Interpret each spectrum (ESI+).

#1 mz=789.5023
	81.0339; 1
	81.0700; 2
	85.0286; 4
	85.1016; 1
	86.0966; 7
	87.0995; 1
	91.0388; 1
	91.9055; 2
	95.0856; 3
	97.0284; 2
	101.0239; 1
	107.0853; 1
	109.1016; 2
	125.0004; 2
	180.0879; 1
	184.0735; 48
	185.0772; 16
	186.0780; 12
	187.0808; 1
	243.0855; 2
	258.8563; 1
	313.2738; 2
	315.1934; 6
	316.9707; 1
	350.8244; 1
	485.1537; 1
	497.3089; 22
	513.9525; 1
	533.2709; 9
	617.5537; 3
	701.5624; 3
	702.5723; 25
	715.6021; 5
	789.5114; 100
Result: Low-mass fragments fit 95.0856 C7H11+, 86.0966 C5H12N+, 85.0286 C4H5O2+. It comes off at 555 s.

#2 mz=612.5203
	79.0546; 2
	81.0700; 6 "C6H9+"
	82.0653; 3
	83.0857; 4
	84.0445; 11 "C4H6NO+"
	93.0700; 4 "C7H9+"
	95.0857; 6 "C7H11+"
	97.1012; 6 "C7H13+"
	98.0602; 7 "C5H8NO+"
	102.0549; 9 "C4H8NO2+"
	107.0854; 3
	109.1011; 5 "C8H13+"
	110.0601; 13 "C6H8NO+"
	112.0759; 7 "C6H10NO+"
	114.0551; 15 "C5H8NO2+"
	121.0648; 4 "C8H9O+"
	121.1012; 2
	123.1169; 3
	132.0657; 5 "C5H10NO3+"
	135.0807; 3
	135.1169; 2
	138.0916; 2
	149.0959; 2
	219.2107; 3
	243.2111; 3
	250.2534; 3
	261.2214; 2
	278.2480; 39 "C18H32NO+"
	279.2321; 4 "C18H31O2+"
	296.2586; 100 "C18H34NO2+"
	298.2723; 2
	314.2698; 7 "C18H36NO3+"
	412.3060; 3
	576.4990; 42 "C36H66NO4+ (2 H2O lost)"
	594.5086; 27 "C36H68NO5+ (H2O lost)"
	612.5229; 2 "precursor"
Result: Tentatively the lipid Cer 36:2;O5 (C36H69NO6, [M+H]+). Estimated probability 0.71. It comes off at 558 s.

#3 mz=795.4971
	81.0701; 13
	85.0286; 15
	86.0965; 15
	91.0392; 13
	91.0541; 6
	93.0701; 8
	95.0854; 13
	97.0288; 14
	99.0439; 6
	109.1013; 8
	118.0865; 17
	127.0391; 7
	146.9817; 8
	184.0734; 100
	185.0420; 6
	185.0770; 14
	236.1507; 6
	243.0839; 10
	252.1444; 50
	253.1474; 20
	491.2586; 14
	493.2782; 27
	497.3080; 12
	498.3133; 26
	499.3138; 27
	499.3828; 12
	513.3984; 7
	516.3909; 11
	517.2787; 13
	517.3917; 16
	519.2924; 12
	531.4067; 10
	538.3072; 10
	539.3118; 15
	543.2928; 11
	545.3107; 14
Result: Low-mass fragments fit 127.0391 C6H7O3+, 118.0865 C5H12NO2+, 109.1013 C8H13+, 99.0439 C5H7O2+, 97.0288 C5H5O2+, 95.0854 C7H11+, 93.0701 C7H9+, 91.0541 C7H7+, 91.0392 C3H7O3+, 86.0965 C5H12N+, 85.0286 C4H5O2+, 81.0701 C6H9+. It comes off at 568 s.

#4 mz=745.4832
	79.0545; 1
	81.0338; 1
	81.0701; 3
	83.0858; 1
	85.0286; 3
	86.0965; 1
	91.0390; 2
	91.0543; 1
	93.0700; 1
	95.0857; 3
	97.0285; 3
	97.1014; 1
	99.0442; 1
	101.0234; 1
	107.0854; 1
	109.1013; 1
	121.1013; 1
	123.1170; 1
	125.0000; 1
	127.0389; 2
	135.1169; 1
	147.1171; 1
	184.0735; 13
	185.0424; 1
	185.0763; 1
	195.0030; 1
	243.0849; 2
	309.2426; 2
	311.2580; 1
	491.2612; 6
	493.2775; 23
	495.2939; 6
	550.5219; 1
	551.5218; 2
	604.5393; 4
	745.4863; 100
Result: Low-mass fragments fit 127.0389 C6H7O3+, 121.1013 C9H13+, 109.1013 C8H13+, 97.0285 C5H5O2+, 95.0857 C7H11+, 93.0700 C7H9+, 91.0390 C3H7O3+, 85.0286 C4H5O2+, 83.0858 C6H11+, 81.0701 C6H9+. It comes off at 569 s.

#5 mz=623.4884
	81.0337; 3
	83.0857; 3
	85.1014; 4
	95.0856; 2
	97.0284; 2
	97.1013; 4
	125.0599; 3
	135.0805; 4
	137.0598; 100 "C8H9O2+"
	149.0596; 2
	151.0754; 10 "C9H11O2+"
	161.0598; 38 "C10H9O2+"
	161.0958; 3
	163.0755; 4 "C10H11O2+"
	175.0755; 10 "C11H11O2+"
	177.0909; 3
	203.0704; 13 "C12H11O3+"
	217.0861; 2
	233.0811; 23 "C13H13O4+"
	473.4355; 90 "C32H57O2+ (C5H10O5 lost)"
	495.4212; 3
	497.4355; 20 "C34H57O2+ (C3H10O5 lost)"
	503.4455; 3
	511.4507; 2
	539.4460; 21 "C36H59O3+ (CH8O4 lost)"
	551.4458; 8 "C37H59O3+ (H8O4 lost)"
	569.4564; 17 "C37H61O4+ (3 H2O lost)"
Result: Ion C37H67O7+, likely [M+H]+ of C37H66O7; structure open. Estimated probability 0.75. It comes off at 572 s.

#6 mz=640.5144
	83.0857; 3
	97.1011; 2
	115.0391; 3
	125.0596; 2
	135.0805; 2
	137.0598; 89 "C8H9O2+"
	151.0756; 6 "C9H11O2+"
	161.0598; 24 "C10H9O2+"
	163.0754; 3
	175.0753; 6 "C11H11O2+"
	203.0702; 7 "C12H11O3+"
	233.0809; 16 "C13H13O4+"
	473.4354; 100 "C32H57O2+ (C5H13NO5 lost)"
	491.4434; 2
	495.4215; 2
	497.4355; 19 "C34H57O2+ (C3H13NO5 lost)"
	503.4446; 3
	539.4457; 20 "C36H59O3+ (CH11NO4 lost)"
	551.4451; 8 "C37H59O3+ (H11NO4 lost)"
	569.4564; 17 "C37H61O4+ (H9NO3 lost)"
Result: Ion C37H70NO7+, likely [M+NH4]+ of C37H66O7; structure open. Estimated probability 0.90. It comes off at 572 s.

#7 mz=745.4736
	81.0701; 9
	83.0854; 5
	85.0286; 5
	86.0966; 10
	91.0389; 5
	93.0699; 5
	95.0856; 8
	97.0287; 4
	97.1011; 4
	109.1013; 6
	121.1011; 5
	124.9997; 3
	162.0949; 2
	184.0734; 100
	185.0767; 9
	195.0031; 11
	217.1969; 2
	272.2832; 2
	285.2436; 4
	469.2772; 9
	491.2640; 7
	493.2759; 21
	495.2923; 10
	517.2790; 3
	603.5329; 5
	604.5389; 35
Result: Low-mass fragments fit 109.1013 C8H13+, 95.0856 C7H11+, 91.0389 C3H7O3+, 86.0966 C5H12N+, 83.0854 C6H11+, 81.0701 C6H9+. It comes off at 575 s.

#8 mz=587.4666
	79.0545; 12 "C6H7+"
	81.0701; 31 "C6H9+"
	83.0857; 10 "C6H11+"
	91.0543; 9 "C7H7+"
	93.0700; 17 "C7H9+"
	95.0856; 30 "C7H11+"
	97.1012; 7 "C7H13+"
	105.0699; 10 "C8H9+"
	107.0856; 17 "C8H11+"
	109.1013; 17 "C8H13+"
	119.0855; 14 "C9H11+"
	121.1012; 23 "C9H13+"
	123.1168; 14 "C9H15+"
	131.0857; 10 "C10H11+"
	133.1012; 18 "C10H13+"
	135.1168; 20 "C10H15+"
	145.1013; 12 "C11H13+"
	147.1169; 17 "C11H15+"
	149.1326; 14 "C11H17+"
	159.1169; 9 "C12H15+"
	161.1327; 13 "C12H17+"
	163.1481; 7 "C12H19+"
	171.1167; 6 "C13H15+"
	173.1329; 11 "C13H17+"
	175.1485; 6 "C13H19+"
	213.1649; 6 "C16H21+"
	215.1796; 10 "C16H23+"
	233.1897; 9 "C16H25O+"
	261.2217; 6 "C18H29O+"
	307.2274; 8 "C19H31O3+"
	309.2433; 11 "C19H33O3+"
	335.2578; 6 "C21H35O3+"
	337.2745; 10 "C21H37O3+"
	495.4199; 12 "C34H55O2+ (C3H8O3 lost)"
	569.4565; 22 "C37H61O4+ (H2O lost)"
	587.4675; 100 "precursor"
Result: Best ion formula, uncertain: C37H63O5+. Likely class: Glycerolipids. Estimated probability 0.88. It comes off at 578 s.

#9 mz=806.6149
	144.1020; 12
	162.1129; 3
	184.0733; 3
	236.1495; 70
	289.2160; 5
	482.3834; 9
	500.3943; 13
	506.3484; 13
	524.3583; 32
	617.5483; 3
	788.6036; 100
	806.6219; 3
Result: Precursor loses H2O to 788.6036. Low-mass fragments fit 144.1020 C7H14NO2+. It comes off at 579 s.

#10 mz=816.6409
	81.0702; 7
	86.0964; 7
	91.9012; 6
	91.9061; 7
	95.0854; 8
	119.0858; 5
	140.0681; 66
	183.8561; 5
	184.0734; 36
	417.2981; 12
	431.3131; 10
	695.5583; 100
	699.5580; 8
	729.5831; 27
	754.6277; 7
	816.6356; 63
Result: Low-mass fragments fit 95.0854 C7H11+, 86.0964 C5H12N+, 81.0702 C6H9+. It comes off at 586 s.

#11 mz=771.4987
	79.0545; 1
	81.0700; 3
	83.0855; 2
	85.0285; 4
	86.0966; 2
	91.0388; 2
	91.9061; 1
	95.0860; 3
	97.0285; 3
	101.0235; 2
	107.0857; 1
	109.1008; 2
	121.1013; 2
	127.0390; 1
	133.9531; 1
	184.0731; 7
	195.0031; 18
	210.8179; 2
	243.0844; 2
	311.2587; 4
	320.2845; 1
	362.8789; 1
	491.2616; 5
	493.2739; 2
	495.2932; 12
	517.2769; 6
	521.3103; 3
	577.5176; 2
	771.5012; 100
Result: Low-mass fragments fit 127.0390 C6H7O3+, 121.1013 C9H13+, 109.1008 C8H13+, 107.0857 C8H11+, 101.0235 C4H5O3+, 97.0285 C5H5O2+, 95.0860 C7H11+, 91.0388 C3H7O3+, 86.0966 C5H12N+, 85.0285 C4H5O2+, 83.0855 C6H11+, 81.0700 C6H9+, 79.0545 C6H7+. It comes off at 587 s.

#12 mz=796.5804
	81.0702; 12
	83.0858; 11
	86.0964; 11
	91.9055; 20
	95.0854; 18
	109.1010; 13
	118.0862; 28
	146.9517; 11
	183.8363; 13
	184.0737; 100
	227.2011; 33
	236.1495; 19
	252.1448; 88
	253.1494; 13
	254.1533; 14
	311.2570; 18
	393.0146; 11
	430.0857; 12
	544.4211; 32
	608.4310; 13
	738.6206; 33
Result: Low-mass fragments fit 118.0862 C5H12NO2+, 109.1010 C8H13+, 95.0854 C7H11+, 86.0964 C5H12N+, 83.0858 C6H11+, 81.0702 C6H9+. It comes off at 610 s.

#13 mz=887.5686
	89.9206; 2
	91.9052; 4
	112.8646; 2
	222.7983; 3
	405.1375; 4 "C30H17N2+"
	436.0876; 3
	469.2775; 5 "C35H35N+•"
	497.3089; 6 "C37H39N+•"
	516.9066; 3
	549.2498; 3 "C33H33N4O4+"
	609.2674; 7
	631.3302; 11
	659.3621; 12 "C41H47N4O4+"
	741.1005; 3
	887.5690; 100 "precursor"
Result: Best ion formula, uncertain: C55H75N4O6+. Estimated probability 0.51. It comes off at 613 s.
Ranked candidates for C55H74N4O6 [M+H]+: Bacteriochlorophyll B, CC=C1c2cc3[nH]c4c(c3C)C(=O)C(C(=O)OC)c4c3nc(cc4[nH]c(cc(n2)C1C)c(C(C)=O)c4C)C(C)C3CCC(=O)OCC=C(C)CCCC(C)CCCC(C)CCCC(C)C (0.08); CCC1=C(C)c2cc3[nH]c(cc4nc(c5c6[nH]c(cc1n2)c(C)c6C(=O)C5C(=O)OC)C(CCC(=O)OCC=C(C)CCCC(C)CCCC(C)CCCC(C)C)C4C)c(C)c3C(C)=O (0.05); C=Cc1c(C)c2cc3nc(c4c5[nH]c(cc6nc(cc1[nH]2)C1(C)OC61CC)c(C)c5C(=O)C4C(=O)OC)C(CCC(=O)OCC=C(C)CCCC(C)CCCC(C)CCCC(C)C)C3C (0.05); C=Cc1c(=CO)c2cc3nc(c4c5nc(cc6[nH]c(cc1[nH]2)c(C)c6CC)=C(C)C5=C(O)C4C(=O)OC)C(CCC(=O)OCC=C(C)CCCC(C)CCCC(C)CCCC(C)C)C3C (0.04); C=Cc1c(C)c2cc3nc(c4c5[nH]c(cc6nc(cc1[nH]2)C(=CO)C6CC)c(C)c5C(=O)C4C(=O)OC)C(CCC(=O)OCC=C(C)CCCC(C)CCCC(C)CCCC(C)C)C3C (0.04); other (0.74)

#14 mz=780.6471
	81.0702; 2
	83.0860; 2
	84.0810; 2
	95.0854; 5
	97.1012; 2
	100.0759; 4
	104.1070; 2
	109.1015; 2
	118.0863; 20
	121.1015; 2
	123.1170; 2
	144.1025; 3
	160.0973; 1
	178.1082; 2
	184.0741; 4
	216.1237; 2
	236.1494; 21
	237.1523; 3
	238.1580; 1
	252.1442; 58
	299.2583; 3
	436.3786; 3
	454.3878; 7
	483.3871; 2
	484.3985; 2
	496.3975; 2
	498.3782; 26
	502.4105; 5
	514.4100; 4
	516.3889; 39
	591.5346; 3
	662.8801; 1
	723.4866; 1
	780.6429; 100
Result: Low-mass fragments fit 144.1025 C7H14NO2+, 118.0863 C5H12NO2+, 100.0759 C5H10NO+, 95.0854 C7H11+. It comes off at 614 s.

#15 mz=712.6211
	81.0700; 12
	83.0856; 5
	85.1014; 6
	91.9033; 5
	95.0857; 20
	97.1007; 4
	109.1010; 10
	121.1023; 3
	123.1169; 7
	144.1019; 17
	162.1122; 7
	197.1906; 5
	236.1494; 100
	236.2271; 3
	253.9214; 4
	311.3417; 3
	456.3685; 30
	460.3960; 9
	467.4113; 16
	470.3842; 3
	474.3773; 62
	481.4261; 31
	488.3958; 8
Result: Low-mass fragments fit 144.1019 C7H14NO2+, 123.1169 C9H15+, 109.1010 C8H13+, 95.0857 C7H11+, 85.1014 C6H13+, 83.0856 C6H11+, 81.0700 C6H9+. It comes off at 614 s.

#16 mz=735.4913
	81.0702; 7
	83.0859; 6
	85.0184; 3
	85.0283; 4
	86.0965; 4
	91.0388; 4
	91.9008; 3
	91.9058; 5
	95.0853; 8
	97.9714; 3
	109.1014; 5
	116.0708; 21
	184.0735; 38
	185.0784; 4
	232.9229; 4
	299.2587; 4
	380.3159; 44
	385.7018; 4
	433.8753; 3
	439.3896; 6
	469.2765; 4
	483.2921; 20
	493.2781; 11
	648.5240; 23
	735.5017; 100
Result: Low-mass fragments fit 116.0708 C5H10NO2+, 109.1014 C8H13+, 95.0853 C7H11+, 91.0388 C3H7O3+, 86.0965 C5H12N+, 85.0283 C4H5O2+, 83.0859 C6H11+, 81.0702 C6H9+. It comes off at 615 s.

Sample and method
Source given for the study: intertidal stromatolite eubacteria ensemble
Acquired on: Q Exactive
Preparation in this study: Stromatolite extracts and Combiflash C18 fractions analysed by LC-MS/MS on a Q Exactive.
Material: stromatolite
Setting: intertidal pool
Flag: 1
Study: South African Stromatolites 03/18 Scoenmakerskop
